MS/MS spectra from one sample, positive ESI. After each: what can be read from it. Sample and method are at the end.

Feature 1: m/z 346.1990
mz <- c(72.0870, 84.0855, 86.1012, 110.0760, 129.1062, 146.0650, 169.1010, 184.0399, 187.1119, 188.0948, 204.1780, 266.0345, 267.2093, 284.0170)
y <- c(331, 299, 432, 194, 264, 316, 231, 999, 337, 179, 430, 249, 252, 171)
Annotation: Likely calcium adduct ion: CaC15H34N2O2S+. Eluted at 3.1 min.

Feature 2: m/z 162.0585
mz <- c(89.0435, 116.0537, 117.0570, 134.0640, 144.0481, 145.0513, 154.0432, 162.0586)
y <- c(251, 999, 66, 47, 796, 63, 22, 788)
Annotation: The ion is C6H12NO2S+. A better scan would help confirm this. Eluted at 3.1 min.
Peaks: 162.0586 = precursor | 144.0481 = C6H10NOS+ (loss of H2O) | 134.0640 = C5H12NOS+ (loss of CO) | 116.0537 = C5H10NS+ (loss of CH2O2) | 89.0435 = C4H9S+ (loss of C2H3NO2)

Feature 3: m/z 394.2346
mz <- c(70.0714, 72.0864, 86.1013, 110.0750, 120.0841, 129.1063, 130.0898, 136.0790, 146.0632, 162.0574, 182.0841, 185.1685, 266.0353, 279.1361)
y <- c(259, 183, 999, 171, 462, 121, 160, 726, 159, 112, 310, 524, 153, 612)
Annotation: Tentative composition C20H32N3O5+. A better scan would help confirm this. Some main peaks are unassigned, so the spectrum may be mixed. Eluted at 3.1 min.

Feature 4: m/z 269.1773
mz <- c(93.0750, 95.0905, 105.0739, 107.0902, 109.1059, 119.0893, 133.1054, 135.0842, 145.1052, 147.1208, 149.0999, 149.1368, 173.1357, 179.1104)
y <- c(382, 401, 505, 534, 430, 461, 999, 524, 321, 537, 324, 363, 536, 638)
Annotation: Tentative composition C15H25O4+. A better scan would help confirm this. Some main peaks are unassigned, so the spectrum may be mixed. Eluted at 3.1 min.

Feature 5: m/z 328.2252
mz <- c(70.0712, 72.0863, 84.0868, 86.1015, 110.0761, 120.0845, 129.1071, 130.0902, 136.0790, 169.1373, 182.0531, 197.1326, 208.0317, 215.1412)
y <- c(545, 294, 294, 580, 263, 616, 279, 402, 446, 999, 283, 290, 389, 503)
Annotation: Tentative composition C16H30N3O4+. A better scan would help confirm this. Some main peaks are unassigned, so the spectrum may be mixed. Eluted at 3.2 min.

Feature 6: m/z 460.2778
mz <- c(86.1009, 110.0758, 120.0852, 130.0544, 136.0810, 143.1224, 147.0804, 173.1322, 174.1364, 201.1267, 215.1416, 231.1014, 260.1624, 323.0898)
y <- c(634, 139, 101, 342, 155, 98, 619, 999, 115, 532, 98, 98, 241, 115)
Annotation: The ion is C20H38N5O7+. A better scan would help confirm this. Eluted at 3.2 min.

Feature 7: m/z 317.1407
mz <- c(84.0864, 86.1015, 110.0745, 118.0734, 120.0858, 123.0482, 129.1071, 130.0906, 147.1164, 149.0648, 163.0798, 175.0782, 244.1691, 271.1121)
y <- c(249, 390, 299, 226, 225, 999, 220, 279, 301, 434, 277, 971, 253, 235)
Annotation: Tentative composition C18H21O5+. A better scan would help confirm this. Some main peaks are unassigned, so the spectrum may be mixed. Eluted at 3.2 min.

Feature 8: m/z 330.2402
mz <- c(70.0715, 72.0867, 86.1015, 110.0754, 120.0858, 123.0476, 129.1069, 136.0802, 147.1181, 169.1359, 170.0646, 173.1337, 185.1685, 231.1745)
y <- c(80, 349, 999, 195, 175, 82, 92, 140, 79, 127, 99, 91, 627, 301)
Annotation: Tentative composition C16H32N3O4+. Some main peaks are unassigned, so the spectrum may be mixed. Eluted at 3.2 min.

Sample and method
Source: Mus musculus
Mass spectrometer: impact
Method: LC-MS C18 positive ESI, maXis Impact
Time: day 24 post-infection
Extract: 50% methanol
Health: Chagas disease (infected)
Material: feces
Treatment: Trypanosoma cruzi infection (CL+Luc)
Infection phase: post
Latitude and longitude as deposited: 32.84 N, 117.26 W
